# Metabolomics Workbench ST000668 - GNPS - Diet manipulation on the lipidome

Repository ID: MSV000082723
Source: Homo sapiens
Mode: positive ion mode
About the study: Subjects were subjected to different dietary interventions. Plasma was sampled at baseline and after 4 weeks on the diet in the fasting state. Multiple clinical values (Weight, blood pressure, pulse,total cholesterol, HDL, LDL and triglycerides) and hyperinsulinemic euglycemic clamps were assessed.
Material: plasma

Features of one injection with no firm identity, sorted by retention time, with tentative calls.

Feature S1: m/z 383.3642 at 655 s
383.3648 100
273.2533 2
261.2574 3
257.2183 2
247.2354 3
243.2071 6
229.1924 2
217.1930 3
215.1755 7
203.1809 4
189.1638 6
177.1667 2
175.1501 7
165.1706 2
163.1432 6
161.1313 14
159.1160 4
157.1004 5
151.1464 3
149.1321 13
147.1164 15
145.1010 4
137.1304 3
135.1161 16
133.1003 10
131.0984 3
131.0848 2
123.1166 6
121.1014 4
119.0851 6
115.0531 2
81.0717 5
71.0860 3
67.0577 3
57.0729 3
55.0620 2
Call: Ion formula probably C28H47+. Likely class: Steroids and steroid derivatives. (p = 0.88).
Possible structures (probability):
  0.10 Campesterol, CC(C)C(C)CCC(C)C1CCC2C3CC=C4CC(O)CCC4(C)C3CCC12C as [M+H-H2O]+
  0.10 6alpha-hydroxycampestanol, CC(C)C(C)CCC(C)C1CCC2C3CC(O)C4CC(O)CCC4(C)C3CCC12C as [M+H-2H2O]+
  0.05 C=C1CCC2(C)C(=CCC3C2CCC2(C)C(C(C)CCCC(C)C)CCC32)C1 as [M+H]+
  0.04 CC(C)CCCCC(C)C1CCC2C3CC=C4CC(O)CCC4(C)C3CCC12C as [M+H-H2O]+ (in silico)
  0.04 CC(CCCC(C)(C)C)C1CCC2C3CC=C4CC(O)CCC4(C)C3CCC12C as [M+H-H2O]+
  0.67 something else
Assigned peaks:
  71.0860 C5H11+
  115.0531 C9H7+
  119.0851 C9H11+
  121.1014 C9H13+
  123.1166 C9H15+
  131.0848 C10H11+
  133.1003 C10H13+
  135.1161 C10H15+
  145.1010 C11H13+
  147.1164 C11H15+
  149.1321 C11H17+
  157.1004 C12H13+
  159.1160 C12H15+
  161.1313 C12H17+
  189.1638 C14H21+
  261.2574 C19H33+
  383.3648 C28H47+ precursor

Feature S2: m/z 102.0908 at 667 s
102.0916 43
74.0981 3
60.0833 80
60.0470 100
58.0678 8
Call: Ion formula probably C5H12NO+.

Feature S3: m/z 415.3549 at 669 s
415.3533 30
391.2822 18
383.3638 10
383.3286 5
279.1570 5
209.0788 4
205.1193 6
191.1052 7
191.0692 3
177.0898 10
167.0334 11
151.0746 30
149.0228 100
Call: The ion is C28H47O2+. A better scan would help confirm this. Some main peaks are unassigned, so the spectrum may be mixed.

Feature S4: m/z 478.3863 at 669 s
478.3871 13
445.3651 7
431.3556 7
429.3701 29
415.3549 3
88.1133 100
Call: Ion formula probably C29H52NO4+.

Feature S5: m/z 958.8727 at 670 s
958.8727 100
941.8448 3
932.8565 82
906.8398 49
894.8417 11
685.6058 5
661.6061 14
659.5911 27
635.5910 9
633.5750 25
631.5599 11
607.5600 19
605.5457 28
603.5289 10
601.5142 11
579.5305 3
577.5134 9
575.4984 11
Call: The ion is C61H116NO6+. Likely class: Glycerolipids. A better scan would help confirm this. (p = 0.98).
Assigned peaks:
  579.5305 C37H71O4+
  601.5142 C39H69O4+
  605.5457 C39H73O4+
  894.8417 C56H112NO6+ (C5H4 lost)
  906.8398 C61H110O4+•
  932.8565 C59H114NO6+ (C2H2 lost)
  958.8727 C61H116NO6+ precursor

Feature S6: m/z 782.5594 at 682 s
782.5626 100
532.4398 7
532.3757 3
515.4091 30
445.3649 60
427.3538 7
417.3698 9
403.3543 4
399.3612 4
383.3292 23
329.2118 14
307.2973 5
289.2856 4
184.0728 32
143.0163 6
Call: A weak lead: PC 34:1, C42H82NO8P, [M+Na]+. Another ion of the same compound would help confirm this. (p = 0.60).
Assigned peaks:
  329.2118 C21H29O3+
  399.3612 C28H47O+
  532.3757 C28H55NO6P+
  782.5626 C42H82NNaO8P+ precursor

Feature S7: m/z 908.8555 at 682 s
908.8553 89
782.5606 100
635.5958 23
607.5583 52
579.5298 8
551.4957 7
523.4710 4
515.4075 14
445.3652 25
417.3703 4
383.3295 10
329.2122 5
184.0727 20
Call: Ion formula probably C57H114NO6+.

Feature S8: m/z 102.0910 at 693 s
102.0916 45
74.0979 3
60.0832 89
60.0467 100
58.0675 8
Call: Ion formula probably C5H12NO+.

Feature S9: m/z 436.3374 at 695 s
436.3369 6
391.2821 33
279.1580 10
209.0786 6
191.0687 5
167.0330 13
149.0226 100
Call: Ion formula probably C26H46NO4+. A better scan would help confirm this. (p = 0.75).
Assigned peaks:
  149.0226 C8H5O3+
  167.0330 C8H7O4+
  191.0687 C11H11O3+
  279.1580 C16H23O4+
  391.2821 C24H39O4+ (C2H7N lost)
  436.3369 C26H46NO4+ precursor

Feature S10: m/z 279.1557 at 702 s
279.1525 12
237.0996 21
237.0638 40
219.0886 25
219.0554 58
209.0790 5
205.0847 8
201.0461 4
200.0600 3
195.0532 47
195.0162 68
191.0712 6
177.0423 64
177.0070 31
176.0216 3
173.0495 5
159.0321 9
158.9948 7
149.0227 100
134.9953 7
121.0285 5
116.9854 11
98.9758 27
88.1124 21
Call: Ion formula probably C16H23O4+. A better scan would help confirm this. Some main peaks are unassigned, so the spectrum may be mixed.

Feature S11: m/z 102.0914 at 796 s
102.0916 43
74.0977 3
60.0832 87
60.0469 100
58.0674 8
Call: Ion formula probably C5H12NO+.

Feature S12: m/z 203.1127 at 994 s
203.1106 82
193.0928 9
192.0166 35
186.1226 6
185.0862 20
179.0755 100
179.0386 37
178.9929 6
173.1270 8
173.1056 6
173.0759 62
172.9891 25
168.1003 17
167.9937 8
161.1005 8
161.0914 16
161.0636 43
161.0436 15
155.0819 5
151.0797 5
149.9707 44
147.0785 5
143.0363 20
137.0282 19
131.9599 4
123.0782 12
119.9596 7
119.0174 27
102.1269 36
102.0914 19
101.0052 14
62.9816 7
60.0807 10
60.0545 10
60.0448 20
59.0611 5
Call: Low-mass fragments fit 161.0914 C6H13N2O3+, 102.0914 C5H12NO+, 60.0807 C3H10N+, 60.0448 C2H6NO+.

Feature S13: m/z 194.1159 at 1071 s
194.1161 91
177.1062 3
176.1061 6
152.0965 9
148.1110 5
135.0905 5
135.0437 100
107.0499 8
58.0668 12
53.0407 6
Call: Ion formula probably C11H16NO2+. The call may need more than this one scan. (p = 0.64).
Assigned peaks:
  135.0437 C8H7O2+ (C3H9N lost)
  148.1110 C10H14N+ (CH2O2 lost)
  176.1061 C11H14NO+ (H2O lost)
  194.1161 C11H16NO2+ precursor

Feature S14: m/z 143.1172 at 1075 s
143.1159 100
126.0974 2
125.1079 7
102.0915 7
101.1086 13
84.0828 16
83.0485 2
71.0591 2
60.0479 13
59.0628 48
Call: Precursor loses H2O to 125.1079. Low-mass fragments fit 102.0915 C5H12NO+.

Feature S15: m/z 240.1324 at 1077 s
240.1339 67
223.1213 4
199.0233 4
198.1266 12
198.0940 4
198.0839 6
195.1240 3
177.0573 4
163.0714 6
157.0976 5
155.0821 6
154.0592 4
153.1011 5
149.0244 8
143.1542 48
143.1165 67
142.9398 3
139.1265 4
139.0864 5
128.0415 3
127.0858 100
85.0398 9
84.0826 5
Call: Ion formula probably C11H18N3O3+. (p = 0.53).
Assigned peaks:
  85.0398 C3H5N2O+
  127.0858 C6H11N2O+
  139.0864 C7H11N2O+
  143.1165 C7H15N2O+ (C4H3NO2 lost)
  153.1011 C8H13N2O+ (C3H5NO2 lost)
  157.0976 C7H13N2O2+ (C4H5NO lost)
  240.1339 C11H18N3O3+ precursor

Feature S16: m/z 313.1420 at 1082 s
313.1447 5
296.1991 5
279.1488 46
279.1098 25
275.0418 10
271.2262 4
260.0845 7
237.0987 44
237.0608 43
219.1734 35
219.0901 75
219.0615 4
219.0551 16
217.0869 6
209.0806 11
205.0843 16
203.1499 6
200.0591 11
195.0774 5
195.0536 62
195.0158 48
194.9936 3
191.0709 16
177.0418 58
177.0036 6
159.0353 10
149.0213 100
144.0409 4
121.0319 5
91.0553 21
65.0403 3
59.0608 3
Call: Ion formula probably C19H21O4+. Some main peaks are unassigned, so the spectrum may be mixed.
